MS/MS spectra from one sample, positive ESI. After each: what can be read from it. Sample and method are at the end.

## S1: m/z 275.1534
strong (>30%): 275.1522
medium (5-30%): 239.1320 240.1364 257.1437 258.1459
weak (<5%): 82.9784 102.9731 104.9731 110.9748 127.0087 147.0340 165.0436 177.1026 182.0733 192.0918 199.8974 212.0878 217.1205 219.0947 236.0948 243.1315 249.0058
Losses from the precursor: H2O to 257.1437, 2 H2O to 239.1320. Observed at 7.0 min.

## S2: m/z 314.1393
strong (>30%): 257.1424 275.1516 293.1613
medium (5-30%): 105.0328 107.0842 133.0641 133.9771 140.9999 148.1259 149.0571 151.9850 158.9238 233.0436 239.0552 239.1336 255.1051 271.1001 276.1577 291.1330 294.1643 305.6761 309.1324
Best ion formula, uncertain: C18H20NO4+. A better scan would help confirm this. Some main peaks are unassigned, so the spectrum may be mixed. Observed at 7.1 min.

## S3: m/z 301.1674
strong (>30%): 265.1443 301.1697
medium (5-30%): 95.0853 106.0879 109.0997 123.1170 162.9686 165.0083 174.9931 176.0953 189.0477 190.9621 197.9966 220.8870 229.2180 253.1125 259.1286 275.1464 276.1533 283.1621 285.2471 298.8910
By mass alone: 123.1170 C9H15+, 95.0853 C7H11+. Observed at 7.2 min.

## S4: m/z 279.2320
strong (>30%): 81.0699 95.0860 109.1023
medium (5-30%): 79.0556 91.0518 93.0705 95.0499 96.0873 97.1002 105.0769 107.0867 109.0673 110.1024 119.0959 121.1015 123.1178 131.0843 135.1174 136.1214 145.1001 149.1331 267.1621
The ion is C18H31O2+. A better scan would help confirm this. (p = 0.98). Observed at 7.7 min.
Peak formulas, by exact mass: 81.0699 C6H9+; 93.0705 C7H9+; 95.0499 C6H7O+; 95.0860 C7H11+; 97.1002 C7H13+; 121.1015 C9H13+; 135.1174 C10H15+; 145.1001 C11H13+; 149.1331 C11H17+

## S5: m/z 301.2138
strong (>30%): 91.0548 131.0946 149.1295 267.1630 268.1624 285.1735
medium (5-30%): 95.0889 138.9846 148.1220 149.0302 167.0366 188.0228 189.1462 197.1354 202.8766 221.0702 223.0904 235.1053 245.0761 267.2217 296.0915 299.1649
Best ion formula, uncertain: C18H30NaO2+. A better scan would help confirm this. Some main peaks are unassigned, so the spectrum may be mixed. Observed at 7.7 min.

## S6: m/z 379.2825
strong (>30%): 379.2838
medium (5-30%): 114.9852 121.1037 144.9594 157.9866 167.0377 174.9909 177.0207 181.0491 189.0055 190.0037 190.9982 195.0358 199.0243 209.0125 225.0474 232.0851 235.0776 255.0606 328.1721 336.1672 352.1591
The ion is C21H40NaO4+. This ion alone may not settle the call. Observed at 8.1 min.

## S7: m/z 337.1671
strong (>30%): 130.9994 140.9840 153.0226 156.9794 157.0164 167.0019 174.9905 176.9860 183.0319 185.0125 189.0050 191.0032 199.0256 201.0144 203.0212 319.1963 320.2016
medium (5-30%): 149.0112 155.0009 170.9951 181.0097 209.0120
Reads as metal adduct ion. (p = 0.71). Observed at 8.1 min.

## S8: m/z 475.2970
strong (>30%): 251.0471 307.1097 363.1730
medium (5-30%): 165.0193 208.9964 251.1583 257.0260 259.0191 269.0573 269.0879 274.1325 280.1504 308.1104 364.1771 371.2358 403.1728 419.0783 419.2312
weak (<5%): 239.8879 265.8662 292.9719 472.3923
Likely formula C28H43O4P ([M+H]+, ion C28H44O4P+). Class: Organic phosphoric acids and derivatives. (p = 0.87). Observed at 8.3 min.
Chance of each structure for C28H43O4P [M+H]+: bis(2,4-ditert-butylphenyl) hydrogen phosphate, CC(C)(C)c1ccc(OP(=O)(O)Oc2ccc(C(C)(C)C)cc2C(C)(C)C)c(C(C)(C)C)c1: 0.30; bis(2,6-ditert-butylphenyl) hydrogen phosphate, CC(C)(C)c1cccc(C(C)(C)C)c1OP(=O)(O)Oc1c(C(C)(C)C)cccc1C(C)(C)C: 0.07; CC(C)(C)CC(C)(C)c1ccc(OP(=O)(O)Oc2ccc(C(C)(C)CC(C)(C)C)cc2)cc1: 0.04; bis(3,5-ditert-butylphenyl) hydrogen phosphate, CC(C)(C)c1cc(OP(=O)(O)Oc2cc(C(C)(C)C)cc(C(C)(C)C)c2)cc(C(C)(C)C)c1: 0.03; none of these: 0.56
Peak formulas, by exact mass: 251.0471 C12H12O4P+; 307.1097 C16H20O4P+; 363.1730 C20H28O4P+

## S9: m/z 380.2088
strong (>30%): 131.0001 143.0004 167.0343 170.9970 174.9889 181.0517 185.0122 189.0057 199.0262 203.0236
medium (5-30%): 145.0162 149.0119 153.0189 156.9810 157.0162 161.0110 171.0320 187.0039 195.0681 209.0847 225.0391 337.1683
Reads as metal adduct ion. (p = 0.60). Observed at 8.5 min.

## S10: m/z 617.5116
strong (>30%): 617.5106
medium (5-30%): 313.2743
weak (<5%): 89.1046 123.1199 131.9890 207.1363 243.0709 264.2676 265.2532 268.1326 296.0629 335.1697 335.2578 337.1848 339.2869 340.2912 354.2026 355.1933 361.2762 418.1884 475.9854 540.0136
Likely formula C37H70O5 ([M+Na]+, ion C37H70NaO5+). Class: Glycerolipids. (p = 0.76). Observed at 8.5 min.
Peak formulas, by exact mass: 207.1363 C11H20NaO2+; 265.2532 C18H33O+; 313.2743 C19H37O3+; 335.2578 C21H35O3+; 339.2869 C19H40NaO3+; 617.5106 C37H70NaO5+ precursor

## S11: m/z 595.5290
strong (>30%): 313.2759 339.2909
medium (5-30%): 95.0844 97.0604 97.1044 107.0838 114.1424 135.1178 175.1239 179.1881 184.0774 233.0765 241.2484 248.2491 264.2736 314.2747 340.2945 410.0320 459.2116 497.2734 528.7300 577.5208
The ion is C37H71O5+. Observed at 8.9 min.

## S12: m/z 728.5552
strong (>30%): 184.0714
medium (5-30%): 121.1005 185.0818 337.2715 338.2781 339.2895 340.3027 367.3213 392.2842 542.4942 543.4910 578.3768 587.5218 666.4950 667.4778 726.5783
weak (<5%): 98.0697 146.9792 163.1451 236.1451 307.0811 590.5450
The ion is C41H79NO7P+. A better scan would help confirm this. Observed at 8.9 min.

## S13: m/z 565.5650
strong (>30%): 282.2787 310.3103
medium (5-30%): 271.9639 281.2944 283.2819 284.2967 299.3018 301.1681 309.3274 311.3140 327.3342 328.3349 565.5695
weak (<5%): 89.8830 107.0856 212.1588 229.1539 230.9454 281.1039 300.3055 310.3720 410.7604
Likely N-[2-(hexadecanoylamino)ethyl]octadecanamide, CCCCCCCCCCCCCCCCCC(=O)NCCNC(=O)CCCCCCCCCCCCCCC or a close isomer (C36H72N2O2, [M+H]+). Class: Fatty Acyls. A better scan would help confirm this. (p = 0.73). Observed at 9.2 min.
Chance of each structure for C36H72N2O2 [M+H]+: N-[2-(hexadecanoylamino)ethyl]octadecanamide, CCCCCCCCCCCCCCCCCC(=O)NCCNC(=O)CCCCCCCCCCCCCCC: 0.73; none of these: 0.27
Peak formulas, by exact mass: 107.0856 C8H11+; 281.2944 C18H37N2+; 282.2787 C18H36NO+; 309.3274 C20H41N2+; 310.3103 C20H40NO+; 565.5695 C36H73N2O2+ precursor

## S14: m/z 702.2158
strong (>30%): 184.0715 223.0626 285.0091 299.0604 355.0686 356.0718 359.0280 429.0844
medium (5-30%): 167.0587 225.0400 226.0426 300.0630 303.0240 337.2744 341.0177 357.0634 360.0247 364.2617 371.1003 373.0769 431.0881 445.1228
Reads as siloxane background ion. (p = 0.95). Observed at 9.5 min.

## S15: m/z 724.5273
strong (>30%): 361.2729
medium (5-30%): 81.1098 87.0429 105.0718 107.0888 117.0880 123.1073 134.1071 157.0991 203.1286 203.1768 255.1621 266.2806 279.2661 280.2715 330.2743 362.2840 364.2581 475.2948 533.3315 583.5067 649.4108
Likely formula C41H74NO7P ([M+H]+, ion C41H75NO7P+). Observed at 9.6 min.

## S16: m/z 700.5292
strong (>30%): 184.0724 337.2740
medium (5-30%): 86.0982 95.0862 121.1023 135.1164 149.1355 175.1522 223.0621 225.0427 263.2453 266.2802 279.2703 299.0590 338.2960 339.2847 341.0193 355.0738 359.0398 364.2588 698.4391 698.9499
Likely formula C39H74NO7P ([M+H]+, ion C39H75NO7P+). Class: Glycerophospholipids. (p = 0.80). Observed at 9.6 min.
Peak formulas, by exact mass: 95.0862 C7H11+; 135.1164 C10H15+; 184.0724 C5H15NO4P+; 337.2740 C21H37O3+; 364.2588 C22H36O4+•

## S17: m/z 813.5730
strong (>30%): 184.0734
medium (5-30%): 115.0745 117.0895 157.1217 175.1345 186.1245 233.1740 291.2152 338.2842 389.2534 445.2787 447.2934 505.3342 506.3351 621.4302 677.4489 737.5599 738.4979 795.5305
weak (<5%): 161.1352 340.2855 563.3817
Likely formula C44H78NO9P ([M+NH4]+, ion C44H82N2O9P+). (p = 0.76). Observed at 9.7 min.
Peak formulas, by exact mass: 115.0745 C6H11O2+; 157.1217 C9H17O2+; 175.1345 C12H17N+•; 184.0734 C5H15NO4P+; 233.1740 C12H25O4+; 291.2152 C15H31O5+; 338.2842 C24H36N+; 340.2855 C20H38NO3+; 563.3817 C28H56N2O7P+; 621.4302 C36H62O6P+; 677.4489 C34H66N2O9P+; 737.5599 C42H78N2O6P+ loss of C2H4O3

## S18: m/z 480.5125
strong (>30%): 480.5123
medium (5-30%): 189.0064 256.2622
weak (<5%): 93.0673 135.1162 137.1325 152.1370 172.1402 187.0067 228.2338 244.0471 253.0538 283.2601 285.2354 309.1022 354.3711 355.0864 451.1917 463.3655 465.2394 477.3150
Best ion formula, uncertain: C32H66NO+. A better scan would help confirm this. Observed at 9.8 min.

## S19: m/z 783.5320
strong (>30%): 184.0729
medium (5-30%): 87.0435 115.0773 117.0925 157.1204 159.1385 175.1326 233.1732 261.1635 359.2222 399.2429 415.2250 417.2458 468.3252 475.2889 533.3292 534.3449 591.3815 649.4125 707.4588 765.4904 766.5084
Tentatively the lipid PC 34:6;O (C42H72NO9P, [M+NH4]+). A better scan would help confirm this. (p = 0.67). Observed at 9.9 min.
Peak formulas, by exact mass: 87.0435 C4H7O2+; 159.1385 C9H19O2+; 175.1326 C9H19O3+; 184.0729 C5H15NO4P+; 261.1635 C20H21+; 359.2222 C22H31O4+; 468.3252 C26H47NO4P+; 591.3815 C34H56O6P+; 649.4125 C36H60NO7P+•; 765.4904 C42H72NO9P+•

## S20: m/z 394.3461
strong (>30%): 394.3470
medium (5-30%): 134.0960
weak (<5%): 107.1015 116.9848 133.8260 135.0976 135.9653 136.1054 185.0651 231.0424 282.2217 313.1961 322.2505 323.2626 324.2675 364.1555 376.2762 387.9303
[M+H]+ of C28H43N; best candidate, uncertain: DODPA, CC(C)(C)CC(C)(C)c1ccc(Nc2ccc(C(C)(C)CC(C)(C)C)cc2)cc1. A better scan would help confirm this. (p = 0.64). Observed at 9.9 min.
Chance of each structure for C28H43N [M+H]+: DODPA, CC(C)(C)CC(C)(C)c1ccc(Nc2ccc(C(C)(C)CC(C)(C)C)cc2)cc1: 0.64; none of these: 0.36
Peak formulas, by exact mass: 134.0960 C9H12N+; 394.3470 C28H44N+ precursor

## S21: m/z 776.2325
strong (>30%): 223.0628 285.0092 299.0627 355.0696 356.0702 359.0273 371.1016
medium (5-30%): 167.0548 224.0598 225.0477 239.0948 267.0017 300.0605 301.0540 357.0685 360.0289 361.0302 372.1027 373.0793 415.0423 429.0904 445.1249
Reads as siloxane background ion. (p = 0.95). Observed at 9.9 min.

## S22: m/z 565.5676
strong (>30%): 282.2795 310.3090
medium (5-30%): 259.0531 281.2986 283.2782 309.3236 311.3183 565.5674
Likely N-[2-(hexadecanoylamino)ethyl]octadecanamide, CCCCCCCCCCCCCCCCCC(=O)NCCNC(=O)CCCCCCCCCCCCCCC or a close isomer (C36H72N2O2, [M+H]+). (p = 0.72). Observed at 10.2 min.
Chance of each structure for C36H72N2O2 [M+H]+: N-[2-(hexadecanoylamino)ethyl]octadecanamide, CCCCCCCCCCCCCCCCCC(=O)NCCNC(=O)CCCCCCCCCCCCCCC: 0.72; none of these: 0.28
Peak formulas, by exact mass: 282.2795 C18H36NO+; 310.3090 C20H40NO+; 565.5674 C36H73N2O2+ precursor

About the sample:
Organism: Homo sapiens
Acquired on: maXis
Extract: methanol-water (4:1)
Method: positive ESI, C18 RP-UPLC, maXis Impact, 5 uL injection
Clinical group: healthy
Material: breast milk
MassIVE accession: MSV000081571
